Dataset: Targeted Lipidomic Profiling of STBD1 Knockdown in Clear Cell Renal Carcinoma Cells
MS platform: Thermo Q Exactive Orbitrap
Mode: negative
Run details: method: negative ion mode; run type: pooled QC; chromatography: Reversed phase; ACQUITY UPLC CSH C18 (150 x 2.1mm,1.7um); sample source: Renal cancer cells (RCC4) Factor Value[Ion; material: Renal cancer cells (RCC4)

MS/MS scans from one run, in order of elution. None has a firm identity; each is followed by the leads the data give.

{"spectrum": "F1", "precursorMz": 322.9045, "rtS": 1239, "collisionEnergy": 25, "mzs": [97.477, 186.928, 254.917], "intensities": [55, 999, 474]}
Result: Reads as inorganic or metal-containing ion. Estimated probability 0.80.

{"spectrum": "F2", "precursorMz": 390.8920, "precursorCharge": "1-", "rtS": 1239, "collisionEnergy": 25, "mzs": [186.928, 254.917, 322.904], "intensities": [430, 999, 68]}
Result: Reads as inorganic or metal-containing ion. Estimated probability 0.80.

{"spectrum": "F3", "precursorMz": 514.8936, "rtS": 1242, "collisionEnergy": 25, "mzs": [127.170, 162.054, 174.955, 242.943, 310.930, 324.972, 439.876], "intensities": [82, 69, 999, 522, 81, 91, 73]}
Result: Reads as inorganic or metal-containing ion. Estimated probability 0.80.

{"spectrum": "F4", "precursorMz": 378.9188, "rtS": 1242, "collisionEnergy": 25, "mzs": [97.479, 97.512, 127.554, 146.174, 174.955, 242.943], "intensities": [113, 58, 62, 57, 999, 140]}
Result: Reads as inorganic or metal-containing ion. This scan alone may not settle the call. Estimated probability 0.78.

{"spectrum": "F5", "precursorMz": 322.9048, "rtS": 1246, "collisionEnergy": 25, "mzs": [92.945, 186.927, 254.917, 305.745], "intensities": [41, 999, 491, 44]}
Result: Reads as inorganic or metal-containing ion. Estimated probability 0.65.

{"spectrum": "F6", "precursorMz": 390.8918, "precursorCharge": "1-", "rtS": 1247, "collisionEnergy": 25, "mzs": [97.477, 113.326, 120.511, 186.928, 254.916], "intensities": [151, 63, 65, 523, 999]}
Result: Reads as inorganic or metal-containing ion. This scan alone may not settle the call. Estimated probability 0.78.

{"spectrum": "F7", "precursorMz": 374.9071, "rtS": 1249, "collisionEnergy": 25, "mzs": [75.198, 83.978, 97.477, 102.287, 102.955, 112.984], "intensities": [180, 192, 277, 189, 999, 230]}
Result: Probably not a sample metabolite as such: salt cluster ion, C5H5O10ClNa5-. This scan alone may not settle the call. Estimated probability 0.95.

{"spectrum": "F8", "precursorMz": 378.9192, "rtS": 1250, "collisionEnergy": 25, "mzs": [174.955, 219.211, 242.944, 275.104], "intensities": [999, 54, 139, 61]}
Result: Reads as inorganic or metal-containing ion. Estimated probability 0.65.
